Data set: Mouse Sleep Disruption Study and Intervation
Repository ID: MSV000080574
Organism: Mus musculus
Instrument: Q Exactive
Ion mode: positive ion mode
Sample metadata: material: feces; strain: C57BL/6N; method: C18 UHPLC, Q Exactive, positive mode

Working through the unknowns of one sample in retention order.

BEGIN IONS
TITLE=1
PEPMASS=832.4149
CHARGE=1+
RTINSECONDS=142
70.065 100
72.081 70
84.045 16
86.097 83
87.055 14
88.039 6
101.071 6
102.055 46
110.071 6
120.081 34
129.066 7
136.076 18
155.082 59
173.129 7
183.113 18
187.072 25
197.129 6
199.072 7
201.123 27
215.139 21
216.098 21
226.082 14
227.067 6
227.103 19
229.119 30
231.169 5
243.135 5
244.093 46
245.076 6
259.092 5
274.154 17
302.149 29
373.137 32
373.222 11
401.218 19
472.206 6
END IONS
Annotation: Small ions: 136.076 C8H10NO+, 102.055 C4H8NO2+, 101.071 C4H9N2O+, 88.039 C3H6NO2+, 87.055 C3H7N2O+, 86.097 C5H12N+, 84.045 C4H6NO+, 72.081 C4H10N+, 70.065 C4H8N+. Commonly read as 136.076 (tyrosine immonium), 86.097 (leucine or isoleucine immonium), 84.045 (glutamate or glutamine fragment), though other structures fit.

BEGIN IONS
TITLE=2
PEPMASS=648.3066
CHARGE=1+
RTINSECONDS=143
56.050 6 C3H6N+
60.045 7 C2H6NO+
70.065 54 C4H8N+
72.081 45 C4H10N+
74.060 11 C3H8NO+
84.044 14 C4H6NO+
84.081 6 C5H10N+
86.097 100 C5H12N+
87.055 11
87.100 6
88.039 6 C3H6NO2+
101.071 9
102.055 10 C4H8NO2+
104.053 11
110.071 12
116.070 7 C5H10NO2+
120.081 21
129.065 7
129.102 9
130.065 9 C9H8N+
136.076 21 C8H10NO+
143.118 6
159.077 6
159.092 18
171.113 7
173.128 11
187.107 15
200.139 9
201.123 15
215.139 9
217.083 11
217.118 12
228.134 7
229.118 5
229.155 11
288.137 8 C20H18NO+
END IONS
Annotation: Ion formula probably C26H50NO17+. Another ion of the same compound would help confirm this.

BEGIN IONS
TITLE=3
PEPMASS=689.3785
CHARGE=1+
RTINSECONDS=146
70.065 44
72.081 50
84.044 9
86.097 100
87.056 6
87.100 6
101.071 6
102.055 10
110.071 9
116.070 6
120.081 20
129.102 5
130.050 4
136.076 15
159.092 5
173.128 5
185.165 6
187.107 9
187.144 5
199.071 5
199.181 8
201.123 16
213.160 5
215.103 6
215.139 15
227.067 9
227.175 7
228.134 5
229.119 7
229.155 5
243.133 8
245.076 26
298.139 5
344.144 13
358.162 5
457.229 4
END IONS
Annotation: Small ions: 116.070 C5H10NO2+, 102.055 C4H8NO2+, 101.071 C4H9N2O+, 87.056 C3H7N2O+, 86.097 C5H12N+, 84.044 C4H6NO+, 72.081 C4H10N+, 70.065 C4H8N+. Commonly read as 86.097 (leucine or isoleucine immonium), 70.065 (proline immonium), though other structures fit.

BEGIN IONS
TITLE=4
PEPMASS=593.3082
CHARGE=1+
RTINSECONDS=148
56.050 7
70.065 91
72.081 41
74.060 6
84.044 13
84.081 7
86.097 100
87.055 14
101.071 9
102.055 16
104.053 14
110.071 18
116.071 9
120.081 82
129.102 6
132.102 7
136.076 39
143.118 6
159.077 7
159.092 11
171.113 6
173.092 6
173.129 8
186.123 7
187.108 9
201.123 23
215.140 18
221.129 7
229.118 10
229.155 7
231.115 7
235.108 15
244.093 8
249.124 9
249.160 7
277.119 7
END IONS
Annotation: Small ions: 173.092 C7H13N2O3+, 159.092 C10H11N2+, 132.102 C6H14NO2+, 116.071 C5H10NO2+, 102.055 C4H8NO2+, 101.071 C4H9N2O+, 87.055 C3H7N2O+, 86.097 C5H12N+, 84.081 C5H10N+, 84.044 C4H6NO+, 74.060 C3H8NO+, 72.081 C4H10N+, 70.065 C4H8N+, 56.050 C3H6N+. Commonly read as 86.097 (leucine or isoleucine immonium), 70.065 (proline immonium), though other structures fit.

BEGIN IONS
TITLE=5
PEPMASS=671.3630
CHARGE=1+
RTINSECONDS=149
70.065 70 C4H8N+
72.081 19 C4H10N+
84.045 8 C4H6NO+
86.097 88 C5H12N+
87.055 4 C3H7N2O+
87.100 4
101.071 11 C4H9N2O+
102.055 5 C4H8NO2+
110.071 5 C5H8N3+
116.070 3
118.086 3
120.081 18
129.102 3
133.061 4
136.076 29 C8H10NO+
169.134 4 C9H17N2O+
181.060 5 C8H9N2O3+
185.165 3
187.107 4
197.129 4 C10H17N2O2+
199.071 4
213.088 3
215.139 100 C10H19N2O3+
216.143 10
217.082 29
227.103 4
228.134 5 C10H18N3O3+
229.155 3
245.077 71
246.080 7
250.117 3
314.207 3
330.165 4
358.161 41
359.165 6
457.229 8 C20H33N4O8+
END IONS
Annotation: Likely formula C30H50N6O11 ([M+H]+, ion C30H51N6O11+). A better scan would help confirm this.

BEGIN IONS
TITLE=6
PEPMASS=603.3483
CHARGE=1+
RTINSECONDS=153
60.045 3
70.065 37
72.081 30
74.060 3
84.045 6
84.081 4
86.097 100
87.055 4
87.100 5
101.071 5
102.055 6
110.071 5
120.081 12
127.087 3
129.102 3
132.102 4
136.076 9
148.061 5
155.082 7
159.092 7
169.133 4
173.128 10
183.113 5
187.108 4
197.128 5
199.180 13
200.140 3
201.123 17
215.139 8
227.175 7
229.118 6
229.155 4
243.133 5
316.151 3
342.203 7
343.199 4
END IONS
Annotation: Formula candidates: C29H51N2O11+ 0.10. Small ions: 159.092 C10H11N2+, 102.055 C4H8NO2+, 101.071 C4H9N2O+, 86.097 C5H12N+, 84.045 C4H6NO+, 72.081 C4H10N+, 70.065 C4H8N+. Commonly read as 86.097 (leucine or isoleucine immonium), 70.065 (proline immonium), though other structures fit.

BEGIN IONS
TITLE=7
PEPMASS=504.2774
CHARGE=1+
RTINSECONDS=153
56.050 5 C3H6N+
70.065 66 C4H8N+
72.081 23 C4H10N+
74.060 5 C3H8NO+
84.045 11 C4H6NO+
86.097 100 C5H12N+
101.071 6 C4H9N2O+
102.055 8 C4H8NO2+
104.053 19
110.071 6 C5H8N3+
116.071 31 C5H10NO2+
118.068 62
120.081 35
130.065 6 C9H8N+
132.102 9 C6H14NO2+
136.076 11 C8H10NO+
150.058 5
159.092 40 C10H11N2+
169.133 17 C9H17N2O+
173.128 6 C8H17N2O2+
187.108 13 C8H15N2O3+
197.128 10 C10H17N2O2+
199.107 4 C9H15N2O3+
201.123 11 C9H17N2O3+
215.139 9 C10H19N2O3+
217.137 15
229.155 13 C11H21N2O3+
231.152 44
243.134 23 C11H19N2O4+
245.132 5 C19H17+
247.111 15 C18H15O+
259.108 7 C14H15N2O3+
259.147 36 C20H19+
263.142 9
276.133 6 C14H18N3O3+
390.187 14
END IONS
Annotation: Ion formula probably C25H38N5O6+.

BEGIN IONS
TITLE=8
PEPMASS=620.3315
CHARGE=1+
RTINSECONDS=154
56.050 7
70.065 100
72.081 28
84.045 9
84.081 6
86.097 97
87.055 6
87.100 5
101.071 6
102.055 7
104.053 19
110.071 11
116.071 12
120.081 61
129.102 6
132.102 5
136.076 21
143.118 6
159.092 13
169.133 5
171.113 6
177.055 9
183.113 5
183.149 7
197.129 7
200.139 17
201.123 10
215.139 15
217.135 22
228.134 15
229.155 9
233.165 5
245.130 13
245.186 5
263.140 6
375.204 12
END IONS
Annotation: Small ions: 159.092 C10H11N2+, 116.071 C5H10NO2+, 102.055 C4H8NO2+, 101.071 C4H9N2O+, 87.055 C3H7N2O+, 86.097 C5H12N+, 84.081 C5H10N+, 84.045 C4H6NO+, 72.081 C4H10N+, 70.065 C4H8N+, 56.050 C3H6N+. Commonly read as 86.097 (leucine or isoleucine immonium), 70.065 (proline immonium), though other structures fit.

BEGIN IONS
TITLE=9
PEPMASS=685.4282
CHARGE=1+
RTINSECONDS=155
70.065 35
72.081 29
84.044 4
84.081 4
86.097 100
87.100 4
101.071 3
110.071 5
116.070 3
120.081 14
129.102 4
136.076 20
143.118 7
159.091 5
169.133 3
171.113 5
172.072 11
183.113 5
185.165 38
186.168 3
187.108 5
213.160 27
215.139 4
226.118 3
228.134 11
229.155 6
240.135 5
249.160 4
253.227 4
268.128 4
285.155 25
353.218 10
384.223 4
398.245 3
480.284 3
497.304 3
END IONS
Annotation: Small ions: 86.097 C5H12N+, 72.081 C4H10N+, 70.065 C4H8N+. Commonly read as 86.097 (leucine or isoleucine immonium), 70.065 (proline immonium), though other structures fit.

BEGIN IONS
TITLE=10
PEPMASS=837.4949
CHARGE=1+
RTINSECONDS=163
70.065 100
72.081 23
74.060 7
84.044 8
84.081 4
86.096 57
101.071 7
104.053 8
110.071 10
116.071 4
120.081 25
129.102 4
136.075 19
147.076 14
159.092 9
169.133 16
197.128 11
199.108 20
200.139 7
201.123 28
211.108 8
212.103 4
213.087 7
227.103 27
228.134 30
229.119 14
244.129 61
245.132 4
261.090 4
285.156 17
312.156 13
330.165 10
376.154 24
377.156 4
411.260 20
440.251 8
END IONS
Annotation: Small ions: 159.092 C10H11N2+, 147.076 C5H11N2O3+, 101.071 C4H9N2O+, 86.096 C5H12N+, 84.044 C4H6NO+, 74.060 C3H8NO+, 72.081 C4H10N+, 70.065 C4H8N+. Commonly read as 86.096 (leucine or isoleucine immonium), 70.065 (proline immonium), though other structures fit.

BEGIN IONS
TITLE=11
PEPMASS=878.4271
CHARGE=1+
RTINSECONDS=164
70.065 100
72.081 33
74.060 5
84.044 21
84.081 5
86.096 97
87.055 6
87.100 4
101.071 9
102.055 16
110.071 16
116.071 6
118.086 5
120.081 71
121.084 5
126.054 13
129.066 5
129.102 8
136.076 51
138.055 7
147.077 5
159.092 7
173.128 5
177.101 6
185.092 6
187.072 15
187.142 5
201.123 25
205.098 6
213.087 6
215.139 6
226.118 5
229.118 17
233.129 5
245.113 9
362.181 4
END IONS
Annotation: Small ions: 159.092 C10H11N2+, 129.066 C5H9N2O2+, 118.086 C5H12NO2+, 116.071 C5H10NO2+, 102.055 C4H8NO2+, 101.071 C4H9N2O+, 87.055 C3H7N2O+, 86.096 C5H12N+, 84.081 C5H10N+, 84.044 C4H6NO+, 74.060 C3H8NO+, 72.081 C4H10N+, 70.065 C4H8N+. Commonly read as 86.096 (leucine or isoleucine immonium), 84.044 (glutamate or glutamine fragment), 70.065 (proline immonium), though other structures fit.

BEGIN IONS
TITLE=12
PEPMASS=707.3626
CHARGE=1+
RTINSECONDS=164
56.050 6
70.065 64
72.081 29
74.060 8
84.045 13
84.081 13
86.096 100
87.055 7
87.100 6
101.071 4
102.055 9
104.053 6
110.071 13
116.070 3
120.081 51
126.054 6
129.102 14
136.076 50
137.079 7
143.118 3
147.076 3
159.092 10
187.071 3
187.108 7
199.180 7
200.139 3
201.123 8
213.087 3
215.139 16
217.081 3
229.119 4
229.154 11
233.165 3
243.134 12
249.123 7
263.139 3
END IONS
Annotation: Small ions: 159.092 C10H11N2+, 110.071 C5H8N3+, 102.055 C4H8NO2+, 87.055 C3H7N2O+, 86.096 C5H12N+, 84.081 C5H10N+, 84.045 C4H6NO+, 74.060 C3H8NO+, 72.081 C4H10N+, 70.065 C4H8N+, 56.050 C3H6N+. Commonly read as 86.096 (leucine or isoleucine immonium), 70.065 (proline immonium), though other structures fit.

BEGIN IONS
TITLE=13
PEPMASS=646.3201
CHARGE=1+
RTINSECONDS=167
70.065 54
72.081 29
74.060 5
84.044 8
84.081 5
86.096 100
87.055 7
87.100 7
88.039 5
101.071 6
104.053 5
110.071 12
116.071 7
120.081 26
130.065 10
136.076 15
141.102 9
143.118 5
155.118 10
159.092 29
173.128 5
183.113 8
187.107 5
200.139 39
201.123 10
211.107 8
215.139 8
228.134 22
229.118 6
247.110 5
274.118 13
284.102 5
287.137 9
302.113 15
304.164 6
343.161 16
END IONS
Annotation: Small ions: 159.092 C10H11N2+, 155.118 C8H15N2O+, 130.065 C9H8N+, 116.071 C5H10NO2+, 101.071 C4H9N2O+, 88.039 C3H6NO2+, 87.055 C3H7N2O+, 86.096 C5H12N+, 84.044 C4H6NO+, 74.060 C3H8NO+, 72.081 C4H10N+, 70.065 C4H8N+. Commonly read as 159.092 (tryptophan immonium), 86.096 (leucine or isoleucine immonium), 70.065 (proline immonium), though other structures fit.

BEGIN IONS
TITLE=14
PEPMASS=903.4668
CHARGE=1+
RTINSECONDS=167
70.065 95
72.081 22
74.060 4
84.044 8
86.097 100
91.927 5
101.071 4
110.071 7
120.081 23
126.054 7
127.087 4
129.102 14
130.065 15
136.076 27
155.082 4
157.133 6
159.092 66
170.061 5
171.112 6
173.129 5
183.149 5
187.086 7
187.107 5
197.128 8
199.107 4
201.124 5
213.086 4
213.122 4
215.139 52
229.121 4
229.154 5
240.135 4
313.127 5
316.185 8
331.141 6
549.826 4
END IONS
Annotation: Small ions: 159.092 C10H11N2+, 130.065 C9H8N+, 86.097 C5H12N+, 84.044 C4H6NO+, 72.081 C4H10N+, 70.065 C4H8N+. Commonly read as 159.092 (tryptophan immonium), 86.097 (leucine or isoleucine immonium), 70.065 (proline immonium), though other structures fit.

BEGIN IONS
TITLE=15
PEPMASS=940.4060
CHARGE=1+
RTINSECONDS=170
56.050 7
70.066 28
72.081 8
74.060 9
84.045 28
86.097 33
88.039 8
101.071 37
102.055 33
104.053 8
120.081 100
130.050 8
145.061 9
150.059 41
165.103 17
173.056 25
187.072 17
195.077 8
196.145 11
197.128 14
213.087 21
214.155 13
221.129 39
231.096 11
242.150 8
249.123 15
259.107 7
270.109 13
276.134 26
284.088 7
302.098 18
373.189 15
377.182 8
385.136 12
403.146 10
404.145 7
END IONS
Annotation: Small ions: 145.061 C5H9N2O3+, 130.050 C5H8NO3+, 102.055 C4H8NO2+, 101.071 C4H9N2O+, 88.039 C3H6NO2+, 86.097 C5H12N+, 84.045 C4H6NO+, 74.060 C3H8NO+, 72.081 C4H10N+, 70.066 C4H8N+, 56.050 C3H6N+. Commonly read as 86.097 (leucine or isoleucine immonium), 84.045 (glutamate or glutamine fragment), 70.066 (proline immonium), though other structures fit.

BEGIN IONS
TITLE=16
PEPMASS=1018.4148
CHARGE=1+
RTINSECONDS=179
70.029 8 C3H4NO+
70.066 23 C4H8N+
72.081 9 C4H10N+
74.060 10 C3H8NO+
84.044 3
86.097 30 C5H12N+
87.055 10 C3H7N2O+
88.040 4
91.928 5
101.071 3
120.081 44
126.055 3
129.066 5 C5H9N2O2+
136.076 100 C8H10NO+
137.079 3
146.059 3
171.076 18 C7H11N2O3+
185.054 2
189.087 5
197.129 3
202.082 3
217.081 16 C8H13N2O5+
230.076 19 C8H12N3O5+
233.092 3
233.165 2
234.123 10 C12H16N3O2+
251.103 18
262.119 10 C13H16N3O3+
263.142 3
279.098 4
319.129 3
375.200 3
377.147 8
394.128 3
478.978 2
776.536 2
END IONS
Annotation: Ion formula probably C48H60N9O16+.
